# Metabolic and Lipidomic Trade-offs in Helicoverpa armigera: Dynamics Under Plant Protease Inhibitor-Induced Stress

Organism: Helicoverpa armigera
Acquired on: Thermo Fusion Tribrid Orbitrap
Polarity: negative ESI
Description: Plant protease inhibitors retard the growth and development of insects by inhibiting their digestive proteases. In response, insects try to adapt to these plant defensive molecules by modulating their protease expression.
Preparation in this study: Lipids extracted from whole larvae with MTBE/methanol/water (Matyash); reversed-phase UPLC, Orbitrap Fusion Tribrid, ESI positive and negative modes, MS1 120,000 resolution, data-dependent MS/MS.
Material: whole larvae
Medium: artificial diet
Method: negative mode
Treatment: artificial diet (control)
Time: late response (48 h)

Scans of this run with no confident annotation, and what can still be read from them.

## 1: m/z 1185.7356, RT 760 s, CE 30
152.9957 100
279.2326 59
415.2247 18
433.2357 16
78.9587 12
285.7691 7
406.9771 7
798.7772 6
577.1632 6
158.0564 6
Likely formula C63H112O16P2 ([M-H]-, ion C63H111O16P2-). Confidence 0.72.
Candidates for C63H112O16P2 [M-H]-, with the chance of each: CCCCCC=CCC=CCCCCCCCC(=O)OCC(O)COP(=O)(O)OCC(O)COP(=O)(O)OCC(COC(=O)CCCCCCCC=CCC=CCCCCC)OC(=O)CCCCCCCC=CCC=CCCCCC: 30%; 1,2,2'-trilinoleoyl-,1'-monolysocardiolipin, CCCCCC=CCC=CCCCCCCCC(=O)OCC(COP(=O)(O)OCC(O)COP(=O)(O)OCC(CO)OC(=O)CCCCCCCC=CCC=CCCCCC)OC(=O)CCCCCCCC=CCC=CCCCCC: 15%; something else: 55%

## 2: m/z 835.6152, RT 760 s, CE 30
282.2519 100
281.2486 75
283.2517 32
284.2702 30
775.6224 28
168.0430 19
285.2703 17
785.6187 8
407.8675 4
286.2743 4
Tentative composition C44H88N2O10P-. Another ion of the same compound would help confirm this. Confidence 0.51.

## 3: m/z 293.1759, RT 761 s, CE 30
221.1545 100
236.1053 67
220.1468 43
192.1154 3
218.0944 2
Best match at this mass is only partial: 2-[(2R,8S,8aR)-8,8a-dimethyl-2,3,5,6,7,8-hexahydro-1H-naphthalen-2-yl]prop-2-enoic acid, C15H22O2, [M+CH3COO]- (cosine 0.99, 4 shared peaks). Ranked ion formulas (unconfirmed): C17H25O4- (100% of fragment height).

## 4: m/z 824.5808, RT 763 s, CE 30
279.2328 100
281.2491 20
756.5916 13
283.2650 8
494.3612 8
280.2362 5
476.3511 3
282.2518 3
Probably PE O-38:2, C43H84NO7P, as [M-H+HCOONa]-. Another ion of the same compound would help confirm this. Confidence 0.87.

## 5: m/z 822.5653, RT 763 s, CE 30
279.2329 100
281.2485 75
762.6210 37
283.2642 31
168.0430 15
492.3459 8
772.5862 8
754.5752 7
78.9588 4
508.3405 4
Probably PE O-38:3, C43H82NO7P, as [M-H+HCOONa]-. Another ion of the same compound would help confirm this. Confidence 0.83. The spectrum may be mixed.

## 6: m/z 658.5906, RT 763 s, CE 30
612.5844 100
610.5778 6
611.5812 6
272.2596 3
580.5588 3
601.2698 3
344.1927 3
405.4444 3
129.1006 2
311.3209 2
Composition C39H78NO6-; not identified further. What was isolated is the M+2 isotope of that ion.

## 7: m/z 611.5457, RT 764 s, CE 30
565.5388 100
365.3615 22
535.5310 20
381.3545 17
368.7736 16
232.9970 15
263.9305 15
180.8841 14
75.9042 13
Composition C37H72NO5-; not identified further. What was isolated is the M+1 isotope of that ion.

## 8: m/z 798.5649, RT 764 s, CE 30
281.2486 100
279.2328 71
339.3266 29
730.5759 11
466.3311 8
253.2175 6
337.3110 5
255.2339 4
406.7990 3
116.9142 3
Probably PE O-36:1, C41H82NO7P, as [M-H+HCOONa]-. Another ion of the same compound would help confirm this. Confidence 0.79.
